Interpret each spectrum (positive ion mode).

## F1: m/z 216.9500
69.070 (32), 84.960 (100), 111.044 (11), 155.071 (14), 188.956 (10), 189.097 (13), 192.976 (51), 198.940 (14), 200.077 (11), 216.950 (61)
Reads as inorganic or metal-containing ion. This scan alone may not settle the call. Confidence 0.78. Elutes at 74 s.

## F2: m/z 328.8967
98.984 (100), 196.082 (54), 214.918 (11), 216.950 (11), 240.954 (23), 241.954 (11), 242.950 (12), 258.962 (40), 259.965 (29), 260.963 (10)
Reads as inorganic or metal-containing ion. Confidence 0.80. Elutes at 75 s.

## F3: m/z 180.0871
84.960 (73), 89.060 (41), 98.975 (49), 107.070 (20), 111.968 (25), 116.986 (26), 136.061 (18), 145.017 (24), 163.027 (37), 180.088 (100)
Tentative composition C6H14NO5+. This scan alone may not settle the call. Some main peaks are unassigned, so the spectrum may be mixed. Elutes at 75 s.

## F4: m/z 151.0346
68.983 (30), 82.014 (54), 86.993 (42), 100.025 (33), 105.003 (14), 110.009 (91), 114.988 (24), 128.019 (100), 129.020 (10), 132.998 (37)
Reads as magnesium adduct ion (MgC5H7N2O2+). This scan alone may not settle the call. Confidence 0.73. Elutes at 74 s.

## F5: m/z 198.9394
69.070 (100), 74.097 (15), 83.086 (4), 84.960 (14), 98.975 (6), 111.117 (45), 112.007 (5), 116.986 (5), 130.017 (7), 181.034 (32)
No confident formula. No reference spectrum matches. Elutes at 75 s.

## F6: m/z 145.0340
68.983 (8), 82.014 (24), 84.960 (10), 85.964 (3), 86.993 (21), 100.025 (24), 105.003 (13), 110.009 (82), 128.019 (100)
Reads as magnesium adduct ion (MgC4H9O4+). Confidence 0.59. Elutes at 73 s.

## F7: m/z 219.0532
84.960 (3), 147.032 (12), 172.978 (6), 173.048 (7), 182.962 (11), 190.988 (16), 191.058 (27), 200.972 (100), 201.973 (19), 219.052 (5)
Reads as calcium adduct ion (CaC8H14NO2Na+). This scan alone may not settle the call. Confidence 0.72. Elutes at 64 s.

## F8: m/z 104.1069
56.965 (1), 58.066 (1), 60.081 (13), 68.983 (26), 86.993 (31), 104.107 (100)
Composition C5H14NO+; not identified further. Elutes at 73 s.

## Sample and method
The study covers: Bacteria, Fungi
MS platform: Q Exactive Plus
Study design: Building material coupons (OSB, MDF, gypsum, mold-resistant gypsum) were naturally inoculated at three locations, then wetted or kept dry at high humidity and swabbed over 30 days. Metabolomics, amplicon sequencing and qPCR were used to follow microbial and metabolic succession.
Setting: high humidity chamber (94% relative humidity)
Material: building material coupon swab
Data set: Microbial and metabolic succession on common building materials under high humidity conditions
Tags: metabolomics, built environment
Accession: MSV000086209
